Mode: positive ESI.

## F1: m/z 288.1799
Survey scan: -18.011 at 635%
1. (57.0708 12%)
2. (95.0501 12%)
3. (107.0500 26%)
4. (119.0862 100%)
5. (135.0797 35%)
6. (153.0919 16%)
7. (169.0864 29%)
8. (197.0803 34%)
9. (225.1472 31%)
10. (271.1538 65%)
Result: Ion C14H26NO5+, likely [M+NH4]+ of C14H22O5; structure open. Observed at 12.6 min. CE 30.
Peaks:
  m/z 57.0708 C4H9+
  m/z 95.0501 C6H7O+
  m/z 107.0500 C7H7O+
  m/z 119.0862 C9H11+
  m/z 153.0919 C9H13O2+
  m/z 169.0864 C9H13O3+

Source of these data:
Sample origin: Homo sapiens
Acquired on: Agilent 6545 QTOF
Material: breast cancer cells
Extract: 80% methanol
Genotype: KDM2B knockdown (shKDM2B)
Strain: MDA-MB-231
Sample: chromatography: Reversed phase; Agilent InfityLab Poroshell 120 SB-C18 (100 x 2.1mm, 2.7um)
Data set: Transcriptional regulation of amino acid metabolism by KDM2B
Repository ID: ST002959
